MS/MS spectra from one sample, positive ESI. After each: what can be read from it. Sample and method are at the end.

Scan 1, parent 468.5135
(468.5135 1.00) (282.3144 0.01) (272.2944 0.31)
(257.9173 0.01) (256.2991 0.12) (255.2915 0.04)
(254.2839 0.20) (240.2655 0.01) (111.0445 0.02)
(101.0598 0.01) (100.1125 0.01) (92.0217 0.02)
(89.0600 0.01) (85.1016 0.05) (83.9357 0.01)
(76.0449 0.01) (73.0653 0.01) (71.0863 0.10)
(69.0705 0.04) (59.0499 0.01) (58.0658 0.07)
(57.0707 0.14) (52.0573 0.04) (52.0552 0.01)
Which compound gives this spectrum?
Composition C31H66NO+; not identified further. Class: Organonitrogen compounds. Estimated probability 0.99. Observed at 1085 s.
Peaks: m/z 468.5135 C31H66NO+ precursor; m/z 254.2839 C17H36N+; m/z 85.1016 C6H13+; m/z 71.0863 C5H11+; m/z 69.0705 C5H9+; m/z 58.0658 C3H8N+; m/z 57.0707 C4H9+

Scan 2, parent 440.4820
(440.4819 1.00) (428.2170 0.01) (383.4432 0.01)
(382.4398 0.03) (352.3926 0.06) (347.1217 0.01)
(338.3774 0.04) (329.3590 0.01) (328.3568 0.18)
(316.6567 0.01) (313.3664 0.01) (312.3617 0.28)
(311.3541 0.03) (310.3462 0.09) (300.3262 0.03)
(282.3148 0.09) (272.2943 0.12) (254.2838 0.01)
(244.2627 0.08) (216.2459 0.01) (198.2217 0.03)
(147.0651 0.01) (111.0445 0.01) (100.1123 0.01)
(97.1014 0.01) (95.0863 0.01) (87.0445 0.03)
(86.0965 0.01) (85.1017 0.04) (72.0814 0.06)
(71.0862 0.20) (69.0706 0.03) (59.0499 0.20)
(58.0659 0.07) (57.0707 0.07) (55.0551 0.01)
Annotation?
Composition C29H62NO+; not identified further. Observed at 1085 s.

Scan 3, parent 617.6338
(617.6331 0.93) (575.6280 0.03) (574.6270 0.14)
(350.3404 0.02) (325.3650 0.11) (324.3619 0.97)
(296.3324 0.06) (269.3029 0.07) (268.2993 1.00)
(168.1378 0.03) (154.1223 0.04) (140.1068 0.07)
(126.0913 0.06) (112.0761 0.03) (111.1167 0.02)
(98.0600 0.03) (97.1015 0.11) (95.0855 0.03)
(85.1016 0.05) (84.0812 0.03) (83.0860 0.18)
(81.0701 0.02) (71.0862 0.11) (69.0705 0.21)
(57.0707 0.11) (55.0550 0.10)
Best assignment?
Best ion formula, uncertain: C41H81N2O+. Observed at 1086 s.

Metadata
Species: Homo sapiens
MS platform: Q-Exactive MS
Study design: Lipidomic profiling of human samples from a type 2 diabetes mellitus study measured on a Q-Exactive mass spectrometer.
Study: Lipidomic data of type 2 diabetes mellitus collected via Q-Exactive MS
